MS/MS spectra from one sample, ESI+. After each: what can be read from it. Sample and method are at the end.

{"spectrum": "S1", "collision_energy": 30, "pepmass": 218.1142, "charge_state": "1+", "moz": [201.0876, 200.1036, 183.0773, 155.0820, 154.0981, 101.0712, 90.0552, 84.0446, 83.0606], "y": [628, 1000, 46, 181, 49, 91, 601, 419, 289], "ion": ["C8H13N2O4+ (loss of NH3)", "C8H14N3O3+ (loss of H2O)", "C8H11N2O3+ (loss of H2O + NH3)", "C7H11N2O2+ (loss of CH5NO2)", "C7H12N3O+ (loss of CH2O2 + H2O)", "C4H9N2O+ (loss of C4H7NO3)", "C3H8NO2+ (loss of C5H8N2O2)", "C4H6NO+ (loss of C4H10N2O3)", "C4H7N2+ (loss of C4H9NO4)"]}
ID: Tentatively H-Gln-Ala-OH, CC(NC(=O)C(N)CCC(N)=O)C(=O)O or a related isomer (C8H15N3O4, [M+H]+). Class: Carboxylic acids and derivatives. It comes off at 533 s.
Chance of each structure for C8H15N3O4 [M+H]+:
  H-Gln-Ala-OH, CC(NC(=O)C(N)CCC(N)=O)C(=O)O, p=0.53
  not listed, p=0.47

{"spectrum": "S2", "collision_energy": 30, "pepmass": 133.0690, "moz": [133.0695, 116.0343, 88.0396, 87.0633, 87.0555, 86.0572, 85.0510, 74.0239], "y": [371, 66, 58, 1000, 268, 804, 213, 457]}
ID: Neutral losses: CH2O2 to 87.0633. The spectrum may be mixed. It comes off at 533 s.

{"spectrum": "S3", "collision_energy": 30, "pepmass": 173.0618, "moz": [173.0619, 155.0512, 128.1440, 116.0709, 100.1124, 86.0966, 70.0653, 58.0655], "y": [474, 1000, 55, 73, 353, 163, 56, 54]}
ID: Neutral losses: H2O to 155.0512. It comes off at 533 s.

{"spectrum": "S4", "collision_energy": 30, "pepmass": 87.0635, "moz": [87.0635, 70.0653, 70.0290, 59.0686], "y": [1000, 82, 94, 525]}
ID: Neutral losses: CO to 59.0686. It comes off at 533 s.

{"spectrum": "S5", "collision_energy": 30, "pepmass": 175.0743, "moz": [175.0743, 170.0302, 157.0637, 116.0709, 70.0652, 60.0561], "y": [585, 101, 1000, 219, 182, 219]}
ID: Neutral losses: H2O to 157.0637. Fragments with one fitting formula: 70.0652 C4H8N+. It comes off at 534 s.

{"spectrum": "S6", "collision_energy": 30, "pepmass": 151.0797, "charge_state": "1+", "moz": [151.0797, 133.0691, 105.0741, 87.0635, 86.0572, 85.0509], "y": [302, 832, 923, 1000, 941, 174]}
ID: Neutral losses: H2O to 133.0691, CH2O2 to 105.0741, CH2O2 + H2O to 87.0635. It comes off at 535 s.

{"spectrum": "S7", "collision_energy": 30, "pepmass": 219.0982, "moz": [202.0901, 201.0876, 183.0768, 155.0820, 141.0009, 105.0449, 102.0553, 95.0494, 90.0552, 84.0446, 53.0390], "y": [41, 854, 77, 292, 475, 97, 166, 317, 1000, 643, 67], "ion": ["", "C8H13N2O4+ (loss of H2O)", "C8H11N2O3+ (loss of 2 H2O)", "C7H11N2O2+ (loss of CH2O2 + H2O)", "", "C6H5N2+ (loss of C2H10O5)", "C4H8NO2+ (loss of C4H7NO3)", "C6H7O+ (loss of C2H8N2O4)", "C3H8NO2+ (loss of C5H7NO3)", "C4H6NO+ (loss of C4H9NO4)", "C4H5+ (loss of C4H10N2O5)"]}
ID: Likely r-glutamyl alanine, CC(NC(=O)C(N)CCC(=O)O)C(=O)O or a close isomer (C8H14N2O5, [M+H]+). It comes off at 535 s.
Chance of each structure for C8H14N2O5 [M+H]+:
  r-glutamyl alanine, CC(NC(=O)C(N)CCC(=O)O)C(=O)O, p=0.73
  not listed, p=0.27

{"spectrum": "S8", "collision_energy": 30, "pepmass": 326.1832, "moz": [326.1847, 308.1743, 291.1457, 156.0772, 143.1185, 110.0716, 86.0967], "y": [310, 42, 56, 1000, 141, 365, 87], "ion": ["precursor", "", "C14H19N4O3+ (loss of H2O + NH3)", "C6H10N3O2+ (loss of C8H14N2O2)", "C7H15N2O+ (loss of C7H9N3O3)", "C5H8N3+", "C5H12N+"]}
ID: Tentatively CCC(C)C(NC(=O)CN)C(=O)NC(Cc1cnc[nH]1)C(=O)O or a related isomer (C14H23N5O4, [M+H]+). It comes off at 535 s.
Chance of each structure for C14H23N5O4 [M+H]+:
  CCC(C)C(NC(=O)CN)C(=O)NC(Cc1cnc[nH]1)C(=O)O, p=0.38
  CC(C)CC(NC(=O)CN)C(=O)NC(Cc1cnc[nH]1)C(=O)O, p=0.05
  not listed, p=0.57

{"spectrum": "S9", "collision_energy": 30, "pepmass": 177.0875, "moz": [177.0874, 160.0807, 159.9982, 159.0769, 131.0820, 114.0751, 90.0553, 84.0447, 74.0602, 60.0447, 56.0499], "y": [152, 150, 59, 137, 67, 52, 133, 91, 812, 1000, 79], "ion": ["precursor", "", "", "C6H11N2O3+ (loss of H2O)", "C5H11N2O2+ (loss of CH2O2)", "", "C3H8NO2+ (loss of C3H5NO2)", "C4H6NO+ (loss of C2H7NO3)", "C3H8NO+ (loss of C3H5NO3)", "C2H6NO+ (loss of C4H7NO3)", "C3H6N+ (loss of C3H7NO4)"]}
ID: Tentatively H-ser-ala-oh, CC(NC(=O)C(N)CO)C(=O)O or a related isomer (C6H12N2O4, [M+H]+). Class: Carboxylic acids and derivatives. It comes off at 536 s.
Chance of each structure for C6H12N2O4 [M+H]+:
  H-ser-ala-oh, CC(NC(=O)C(N)CO)C(=O)O, p=0.60
  not listed, p=0.40

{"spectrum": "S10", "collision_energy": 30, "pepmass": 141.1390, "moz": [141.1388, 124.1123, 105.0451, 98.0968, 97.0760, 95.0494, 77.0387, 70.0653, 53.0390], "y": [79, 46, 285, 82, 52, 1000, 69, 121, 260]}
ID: C8H17N2+; most likely C8H16N2 as [M+H]+. No structure assigned. Some main peaks are unassigned, so the spectrum may be mixed. The spectrum may be mixed. It comes off at 537 s.

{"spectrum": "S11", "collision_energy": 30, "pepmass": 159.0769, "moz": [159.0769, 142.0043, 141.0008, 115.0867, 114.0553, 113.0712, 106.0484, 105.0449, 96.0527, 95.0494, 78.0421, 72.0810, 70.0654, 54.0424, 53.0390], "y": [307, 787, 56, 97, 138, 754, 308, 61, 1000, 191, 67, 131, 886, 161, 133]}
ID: C6H11N2O3+; most likely C6H10N2O3 as [M+H]+. No structure assigned. It comes off at 537 s.

{"spectrum": "S12", "collision_energy": 30, "pepmass": 188.1763, "charge_state": "1+", "moz": [188.1763, 171.1497, 117.1026, 100.0760, 72.0810], "y": [368, 405, 157, 781, 1000], "ion": ["precursor", "C9H19N2O+ (loss of NH3)", "C5H13N2O+ (loss of C4H9N)", "C5H10NO+ (loss of C4H12N2)", "C4H10N+ (loss of C5H12N2O)"]}
ID: Tentatively N1-Acetylspermidine, CC(=O)NCCCNCCCCN (C9H21N3O, [M+H]+). It comes off at 537 s.
Chance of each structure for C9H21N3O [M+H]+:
  N1-Acetylspermidine, CC(=O)NCCCNCCCCN, p=0.52
  N8-Acetylspermidine, CC(=O)NCCCCNCCCN, p=0.06
  not listed, p=0.42

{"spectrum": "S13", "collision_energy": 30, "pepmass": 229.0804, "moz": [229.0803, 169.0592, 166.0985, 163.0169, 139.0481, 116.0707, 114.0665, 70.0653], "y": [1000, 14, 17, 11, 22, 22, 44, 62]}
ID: Neutral losses: C2H4O2 to 169.0592. Fragments with one fitting formula: 116.0707 C5H10NO2+, 70.0653 C4H8N+. It comes off at 538 s.

{"spectrum": "S14", "collision_energy": 30, "pepmass": 401.1776, "charge_state": "1+", "moz": [197.6485, 59.0608], "y": [52, 1000], "ion": ["", "C2H7N2+"]}
ID: Best ion formula, uncertain: C14H29N2O11+. It comes off at 540 s.

{"spectrum": "S15", "collision_energy": 30, "pepmass": 204.0985, "charge_state": "1+", "moz": [187.0722, 170.0454, 158.0923, 145.0613, 144.0661, 141.0666, 126.0551, 124.0397, 103.0395, 99.0557, 97.0288, 90.0553, 87.0556, 85.0288, 84.0447], "y": [370, 940, 59, 436, 50, 51, 347, 1000, 181, 134, 143, 42, 548, 149, 758], "ion": ["C7H11N2O4+ (loss of NH3)", "", "C6H12N3O2+ (loss of CH2O2)", "C5H9N2O3+ (loss of C2H5NO)", "C6H10NO3+ (loss of CH4N2O)", "C6H9N2O2+ (loss of CH5NO2)", "C6H8NO2+ (loss of CH6N2O2)", "C6H6NO2+ (loss of CH8N2O2)", "C4H7O3+ (loss of C3H7N3O)", "C4H7N2O+ (loss of C3H7NO3)", "C5H5O2+ (loss of C2H9N3O2)", "C3H8NO2+ (loss of C4H6N2O2)", "C3H7N2O+ (loss of C4H7NO3)", "C4H5O2+ (loss of C3H9N3O2)", "C4H6NO+ (loss of C3H8N2O3)"]}
ID: Likely Asn-Ala, CC(NC(=O)C(N)CC(N)=O)C(=O)O or a close isomer (C7H13N3O4, [M+H]+). It comes off at 540 s.
Chance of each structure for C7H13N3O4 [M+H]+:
  Asn-Ala, CC(NC(=O)C(N)CC(N)=O)C(=O)O, p=0.74
  not listed, p=0.26

{"spectrum": "S16", "collision_energy": 30, "pepmass": 72.0810, "moz": [72.0810, 57.0578, 55.0546], "y": [1000, 43, 131], "ion": ["precursor", "", "C4H7+ (loss of NH3)"]}
ID: The ion is C4H10N+. Possibly formed in the source. It comes off at 541 s.

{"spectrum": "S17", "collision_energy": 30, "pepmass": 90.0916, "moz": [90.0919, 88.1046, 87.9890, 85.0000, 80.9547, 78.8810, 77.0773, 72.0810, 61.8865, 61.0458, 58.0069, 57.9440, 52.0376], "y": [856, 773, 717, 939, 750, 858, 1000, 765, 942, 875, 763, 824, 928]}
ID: Best ion formula, uncertain: C4H12NO+. Some main peaks are unassigned, so the spectrum may be mixed. It comes off at 541 s.

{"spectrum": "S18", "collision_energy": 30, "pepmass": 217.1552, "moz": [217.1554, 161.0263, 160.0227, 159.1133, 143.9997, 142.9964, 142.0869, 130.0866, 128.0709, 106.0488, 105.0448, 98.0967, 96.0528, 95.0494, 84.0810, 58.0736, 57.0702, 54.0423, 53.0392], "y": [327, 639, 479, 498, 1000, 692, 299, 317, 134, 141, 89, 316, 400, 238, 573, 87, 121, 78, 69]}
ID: C10H21N2O3+; most likely C10H20N2O3 as [M+H]+. No structure assigned. The spectrum may be mixed. It comes off at 541 s.

{"spectrum": "S19", "collision_energy": 30, "pepmass": 91.0392, "moz": [61.0288], "y": [1000], "ion": ["C2H5O2+ (loss of CH2O)"]}
ID: C3H7O3+; most likely C3H6O3 as [M+H]+. No structure assigned. This scan alone may not settle the call. It comes off at 544 s.
Chance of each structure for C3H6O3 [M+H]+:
  Dihydroxyacetone, O=C(CO)CO, p=0.43
  Methoxyacetic acid, COCC(=O)O, p=0.05
  2-methyl-1,3-dioxetan-2-ol, CC1(O)OCO1, p=0.04
  not listed, p=0.48

{"spectrum": "S20", "collision_energy": 30, "pepmass": 83.0606, "moz": [83.0606, 56.0499, 55.0546], "y": [1000, 21, 7], "ion": ["precursor", "C3H6N+ (loss of HCN)", ""]}
ID: C4H7N2+; most likely C4H6N2 as [M+H]+. No structure assigned. This scan alone may not settle the call. It comes off at 545 s.
Chance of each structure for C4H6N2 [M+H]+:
  Fomepizole, Cc1cn[nH]c1, p=0.31
  2-Methylimidazole, Cc1ncc[nH]1, p=0.09
  1-Methylimidazole, Cn1ccnc1, p=0.07
  not listed, p=0.53

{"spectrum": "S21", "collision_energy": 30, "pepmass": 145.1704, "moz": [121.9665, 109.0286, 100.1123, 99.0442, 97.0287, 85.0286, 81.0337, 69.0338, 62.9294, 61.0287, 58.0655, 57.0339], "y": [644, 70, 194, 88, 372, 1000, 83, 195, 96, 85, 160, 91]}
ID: C8H21N2+; most likely C8H20N2 as [M+H]+. No structure assigned. Some main peaks are unassigned, so the spectrum may be mixed. The spectrum may be mixed. It comes off at 545 s.

{"spectrum": "S22", "collision_energy": 30, "pepmass": 203.1510, "charge_state": "1+", "moz": [203.1509, 172.1087, 158.1293, 158.0930, 133.0975, 116.0710, 115.0870, 88.0872, 72.0811, 71.0606, 70.0654], "y": [1000, 22, 180, 64, 25, 303, 24, 248, 20, 41, 215], "ion": ["precursor", "C7H14N3O2+ (loss of CH5N)", "C7H16N3O+ (loss of CH3NO)", "C6H12N3O2+ (loss of C2H7N)", "C5H13N2O2+ (loss of C3H6N2)", "C5H10NO2+ (loss of C3H9N3)", "C5H11N2O+ (loss of C3H8N2O)", "C3H10N3+ (loss of C5H9NO2)", "C4H10N+ (loss of C4H9N3O2)", "C3H7N2+ (loss of C5H12N2O2)", "C4H8N+ (loss of C4H11N3O2)"]}
ID: Tentatively Symmetric dimethylarginine, CN=C(NC)NCCCC(N)C(=O)O (C8H18N4O2, [M+H]+). It comes off at 546 s.
Chance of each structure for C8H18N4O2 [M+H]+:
  Symmetric dimethylarginine, CN=C(NC)NCCCC(N)C(=O)O, p=0.53
  N,N-dimethylarginine, [H]N=C(NCCCC(N)C(=O)O)N(C)C, p=0.12
  not listed, p=0.35

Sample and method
Sample origin: Homo sapiens
Mass spectrometer: Thermo Q Exactive Plus Orbitrap
Material: jejunum lumen supernatant
Method: HILIC, positive mode
Time: time point 20
Sample metadata: factor: Time point 20
Data set: Metabolomics Analysis of Time-Series Gastrointestinal Lumen Samples
